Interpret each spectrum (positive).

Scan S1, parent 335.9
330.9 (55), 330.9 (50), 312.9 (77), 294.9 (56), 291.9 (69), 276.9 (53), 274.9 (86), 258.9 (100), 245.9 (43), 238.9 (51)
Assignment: Likely inorganic or metal-containing ion. Elutes at 13.5 min.

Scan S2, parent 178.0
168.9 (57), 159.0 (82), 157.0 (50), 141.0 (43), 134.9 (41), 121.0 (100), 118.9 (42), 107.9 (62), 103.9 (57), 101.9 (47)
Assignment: Likely inorganic or metal-containing ion. Elutes at 13.5 min.

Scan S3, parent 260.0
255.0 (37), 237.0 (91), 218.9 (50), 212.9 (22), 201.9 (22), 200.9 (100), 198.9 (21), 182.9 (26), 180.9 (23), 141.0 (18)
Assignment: Likely inorganic or metal-containing ion. Elutes at 13.5 min.

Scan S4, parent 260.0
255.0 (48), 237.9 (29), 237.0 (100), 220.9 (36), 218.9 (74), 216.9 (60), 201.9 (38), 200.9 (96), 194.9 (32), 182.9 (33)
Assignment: Likely inorganic or metal-containing ion. Elutes at 13.6 min.

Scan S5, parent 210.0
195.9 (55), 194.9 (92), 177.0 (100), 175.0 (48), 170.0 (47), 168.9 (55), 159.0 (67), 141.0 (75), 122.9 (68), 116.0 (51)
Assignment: Likely inorganic or metal-containing ion. Elutes at 13.6 min.

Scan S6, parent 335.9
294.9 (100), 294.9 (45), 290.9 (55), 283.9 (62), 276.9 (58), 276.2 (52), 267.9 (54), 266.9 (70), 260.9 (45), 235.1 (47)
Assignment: Likely inorganic or metal-containing ion. Elutes at 13.6 min.

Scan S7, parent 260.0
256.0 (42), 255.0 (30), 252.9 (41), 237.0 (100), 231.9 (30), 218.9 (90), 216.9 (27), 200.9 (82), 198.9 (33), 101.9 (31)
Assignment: Likely inorganic or metal-containing ion. Elutes at 13.7 min.

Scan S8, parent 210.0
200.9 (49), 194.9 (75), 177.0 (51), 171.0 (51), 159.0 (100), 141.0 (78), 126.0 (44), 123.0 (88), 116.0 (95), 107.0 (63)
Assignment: Likely inorganic or metal-containing ion. Elutes at 13.7 min.
